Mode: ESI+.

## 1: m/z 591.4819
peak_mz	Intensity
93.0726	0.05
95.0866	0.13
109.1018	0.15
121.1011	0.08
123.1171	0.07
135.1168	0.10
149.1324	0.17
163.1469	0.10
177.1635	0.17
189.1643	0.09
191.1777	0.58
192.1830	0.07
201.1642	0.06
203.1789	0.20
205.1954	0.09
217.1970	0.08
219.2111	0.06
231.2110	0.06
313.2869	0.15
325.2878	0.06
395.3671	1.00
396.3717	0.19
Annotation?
Ion formula probably C38H64NaO3+. Another ion of the same compound would help confirm this. Elutes at 1186 s.
Assigned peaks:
231.2110: C17H27+
219.2111: C16H27+
217.1970: C16H25+
205.1954: C15H25+
201.1642: C15H21+
189.1643: C14H21+
177.1635: C13H21+
109.1018: C8H13+
95.0866: C7H11+

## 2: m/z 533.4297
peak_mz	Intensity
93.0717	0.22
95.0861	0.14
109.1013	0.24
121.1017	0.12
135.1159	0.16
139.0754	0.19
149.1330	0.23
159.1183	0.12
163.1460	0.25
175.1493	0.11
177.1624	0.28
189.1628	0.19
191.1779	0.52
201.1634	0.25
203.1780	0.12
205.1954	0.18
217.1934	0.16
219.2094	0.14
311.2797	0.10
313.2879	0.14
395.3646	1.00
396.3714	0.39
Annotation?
Low-mass fragments fit 95.0861 C7H11+. Formula candidates: C32H57N2O4+ (score 0.34, explains 95%); C37H57O2+ (score 0.09, explains 95%). Elutes at 1187 s.

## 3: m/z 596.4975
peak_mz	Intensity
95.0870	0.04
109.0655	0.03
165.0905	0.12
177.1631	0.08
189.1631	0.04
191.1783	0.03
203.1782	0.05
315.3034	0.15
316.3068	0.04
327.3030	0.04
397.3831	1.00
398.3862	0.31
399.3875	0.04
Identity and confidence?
Ion formula probably C39H66NO3+. A better scan would help confirm this. Elutes at 1182 s.
Assigned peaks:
397.3831: C29H49+
327.3030: C24H39+
315.3034: C23H39+
203.1782: C15H23+
189.1631: C14H21+
177.1631: C13H21+
165.0905: C10H13O2+

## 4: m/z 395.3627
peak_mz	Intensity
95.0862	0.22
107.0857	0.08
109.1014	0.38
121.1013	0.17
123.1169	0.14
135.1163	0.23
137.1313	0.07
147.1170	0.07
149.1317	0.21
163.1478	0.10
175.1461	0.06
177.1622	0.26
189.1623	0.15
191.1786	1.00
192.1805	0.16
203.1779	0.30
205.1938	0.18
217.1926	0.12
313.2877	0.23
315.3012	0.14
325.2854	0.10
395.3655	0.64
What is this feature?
Composition C29H47+; not identified further. A better scan would help confirm this. Elutes at 1179 s.
Assigned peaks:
395.3655: C29H47+ (precursor)
325.2854: C24H37+ loss of C5H10
315.3012: C23H39+ loss of C6H8
313.2877: C23H37+ loss of C6H10
217.1926: C16H25+
205.1938: C15H25+
203.1779: C15H23+
189.1623: C14H21+
177.1622: C13H21+
147.1170: C11H15+
137.1313: C10H17+
109.1014: C8H13+
107.0857: C8H11+
95.0862: C7H11+

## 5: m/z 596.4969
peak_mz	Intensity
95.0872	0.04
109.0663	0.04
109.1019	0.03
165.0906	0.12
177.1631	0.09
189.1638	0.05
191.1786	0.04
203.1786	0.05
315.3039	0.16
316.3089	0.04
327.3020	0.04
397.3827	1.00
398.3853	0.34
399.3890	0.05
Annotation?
Ion formula probably C39H66NO3+. A better scan would help confirm this. Elutes at 1183 s.
Assigned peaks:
397.3827: C29H49+
315.3039: C23H39+
203.1786: C15H23+
189.1638: C14H21+
177.1631: C13H21+
165.0906: C10H13O2+

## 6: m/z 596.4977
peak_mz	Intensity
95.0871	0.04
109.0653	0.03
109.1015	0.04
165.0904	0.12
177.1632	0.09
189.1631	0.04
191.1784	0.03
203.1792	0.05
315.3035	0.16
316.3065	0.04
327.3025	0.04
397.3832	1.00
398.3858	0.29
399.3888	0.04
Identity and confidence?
Ion formula probably C39H66NO3+. A better scan would help confirm this. Elutes at 1181 s.
Assigned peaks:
397.3832: C29H49+
327.3025: C24H39+
315.3035: C23H39+
203.1792: C15H23+
189.1631: C14H21+
177.1632: C13H21+
165.0904: C10H13O2+

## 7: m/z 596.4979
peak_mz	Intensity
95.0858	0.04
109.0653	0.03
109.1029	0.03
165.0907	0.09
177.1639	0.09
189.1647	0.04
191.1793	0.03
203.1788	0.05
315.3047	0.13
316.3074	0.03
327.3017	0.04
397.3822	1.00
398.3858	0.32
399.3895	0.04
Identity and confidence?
Ion formula probably C39H66NO3+. A better scan would help confirm this. Elutes at 1183 s.
Assigned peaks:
397.3822: C29H49+
327.3017: C24H39+
315.3047: C23H39+
203.1788: C15H23+
177.1639: C13H21+
165.0907: C10H13O2+

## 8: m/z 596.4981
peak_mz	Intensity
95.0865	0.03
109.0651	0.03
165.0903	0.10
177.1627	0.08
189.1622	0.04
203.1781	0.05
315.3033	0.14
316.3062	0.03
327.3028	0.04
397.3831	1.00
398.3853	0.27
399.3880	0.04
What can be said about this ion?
Ion C39H66NO3+, likely [M+NH4]+ of C39H62O3; structure open. A better scan would help confirm this. Elutes at 1180 s.
Assigned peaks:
397.3831: C29H49+
327.3028: C24H39+
315.3033: C23H39+
203.1781: C15H23+
177.1627: C13H21+
165.0903: C10H13O2+

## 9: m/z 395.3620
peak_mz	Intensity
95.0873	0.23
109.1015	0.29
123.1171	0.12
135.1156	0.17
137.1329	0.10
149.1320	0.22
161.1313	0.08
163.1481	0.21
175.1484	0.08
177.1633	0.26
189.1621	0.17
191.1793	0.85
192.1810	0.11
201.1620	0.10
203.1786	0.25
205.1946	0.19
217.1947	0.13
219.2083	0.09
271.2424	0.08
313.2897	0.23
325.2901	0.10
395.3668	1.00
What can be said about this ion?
Ion formula probably C29H47+. A better scan would help confirm this. Elutes at 1185 s.
Assigned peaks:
395.3668: C29H47+ (precursor)
325.2901: C24H37+ loss of C5H10
313.2897: C23H37+ loss of C6H10
271.2424: C20H31+
219.2083: C16H27+
217.1947: C16H25+
205.1946: C15H25+
203.1786: C15H23+
201.1620: C15H21+
189.1621: C14H21+
177.1633: C13H21+
137.1329: C10H17+
109.1015: C8H13+

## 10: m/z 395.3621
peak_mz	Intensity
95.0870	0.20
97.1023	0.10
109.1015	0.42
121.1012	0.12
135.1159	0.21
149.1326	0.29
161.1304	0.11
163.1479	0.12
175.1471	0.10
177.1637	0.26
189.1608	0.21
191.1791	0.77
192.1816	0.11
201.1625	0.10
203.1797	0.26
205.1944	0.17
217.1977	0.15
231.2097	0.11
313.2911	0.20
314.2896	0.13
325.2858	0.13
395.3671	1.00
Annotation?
Ion formula probably C29H47+. A better scan would help confirm this. Elutes at 1184 s.
Assigned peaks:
395.3671: C29H47+ (precursor)
325.2858: C24H37+ loss of C5H10
313.2911: C23H37+ loss of C6H10
231.2097: C17H27+
205.1944: C15H25+
203.1797: C15H23+
201.1625: C15H21+
177.1637: C13H21+
109.1015: C8H13+
97.1023: C7H13+
95.0870: C7H11+

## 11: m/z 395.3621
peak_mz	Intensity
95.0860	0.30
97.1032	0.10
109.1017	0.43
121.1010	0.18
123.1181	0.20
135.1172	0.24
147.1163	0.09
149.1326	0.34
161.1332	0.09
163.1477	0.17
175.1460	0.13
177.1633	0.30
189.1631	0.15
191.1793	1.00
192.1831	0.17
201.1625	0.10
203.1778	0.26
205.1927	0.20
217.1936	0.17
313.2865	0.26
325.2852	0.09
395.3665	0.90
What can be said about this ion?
Ion formula probably C29H47+. A better scan would help confirm this. Elutes at 1185 s.
Assigned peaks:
395.3665: C29H47+ (precursor)
325.2852: C24H37+ loss of C5H10
313.2865: C23H37+ loss of C6H10
217.1936: C16H25+
205.1927: C15H25+
203.1778: C15H23+
201.1625: C15H21+
189.1631: C14H21+
177.1633: C13H21+
147.1163: C11H15+
109.1017: C8H13+
95.0860: C7H11+

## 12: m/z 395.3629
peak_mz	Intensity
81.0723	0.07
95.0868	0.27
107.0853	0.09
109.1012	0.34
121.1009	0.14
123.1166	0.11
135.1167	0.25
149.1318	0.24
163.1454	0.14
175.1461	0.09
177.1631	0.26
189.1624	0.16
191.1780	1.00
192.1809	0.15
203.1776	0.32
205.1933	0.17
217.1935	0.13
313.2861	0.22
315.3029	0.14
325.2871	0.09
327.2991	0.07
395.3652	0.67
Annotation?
Ion formula probably C29H47+. A better scan would help confirm this. Elutes at 1180 s.
Assigned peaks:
395.3652: C29H47+ (precursor)
325.2871: C24H37+ loss of C5H10
315.3029: C23H39+ loss of C6H8
313.2861: C23H37+ loss of C6H10
217.1935: C16H25+
205.1933: C15H25+
203.1776: C15H23+
189.1624: C14H21+
177.1631: C13H21+
109.1012: C8H13+
107.0853: C8H11+
95.0868: C7H11+

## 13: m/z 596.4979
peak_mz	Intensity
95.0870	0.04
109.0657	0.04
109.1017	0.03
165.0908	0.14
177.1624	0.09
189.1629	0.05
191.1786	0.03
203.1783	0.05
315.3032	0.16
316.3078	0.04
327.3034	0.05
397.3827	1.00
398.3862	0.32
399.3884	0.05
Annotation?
Ion formula probably C39H66NO3+. A better scan would help confirm this. Elutes at 1182 s.
Assigned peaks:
397.3827: C29H49+
327.3034: C24H39+
315.3032: C23H39+
203.1783: C15H23+
189.1629: C14H21+
177.1624: C13H21+
165.0908: C10H13O2+
95.0870: C7H11+

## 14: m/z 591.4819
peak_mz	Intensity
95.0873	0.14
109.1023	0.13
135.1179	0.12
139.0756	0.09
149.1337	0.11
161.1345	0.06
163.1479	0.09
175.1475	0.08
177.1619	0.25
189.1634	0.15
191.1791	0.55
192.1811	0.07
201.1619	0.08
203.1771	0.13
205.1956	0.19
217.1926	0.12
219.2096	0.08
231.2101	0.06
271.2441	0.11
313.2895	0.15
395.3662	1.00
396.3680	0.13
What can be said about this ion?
Low-mass fragments fit 109.1023 C8H13+. Elutes at 1185 s.

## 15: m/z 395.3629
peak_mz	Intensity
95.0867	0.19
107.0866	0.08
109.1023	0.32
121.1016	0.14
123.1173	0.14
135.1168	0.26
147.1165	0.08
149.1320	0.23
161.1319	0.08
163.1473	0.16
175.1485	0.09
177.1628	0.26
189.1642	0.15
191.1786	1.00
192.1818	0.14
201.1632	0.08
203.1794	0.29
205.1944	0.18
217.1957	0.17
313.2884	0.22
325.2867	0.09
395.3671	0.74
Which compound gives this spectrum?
Ion formula probably C29H47+. A better scan would help confirm this. Elutes at 1187 s.
Assigned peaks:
395.3671: C29H47+ (precursor)
325.2867: C24H37+ loss of C5H10
313.2884: C23H37+ loss of C6H10
217.1957: C16H25+
205.1944: C15H25+
203.1794: C15H23+
201.1632: C15H21+
189.1642: C14H21+
177.1628: C13H21+
147.1165: C11H15+
109.1023: C8H13+
107.0866: C8H11+
95.0867: C7H11+

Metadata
Source given for the study: eudicotyledons
Mass spectrometer: Maxis II q-TOF
Preparation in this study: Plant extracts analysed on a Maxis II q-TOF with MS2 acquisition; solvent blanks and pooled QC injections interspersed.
Project: Various plant parts
Keywords: Euphorbia, LC-MS
MassIVE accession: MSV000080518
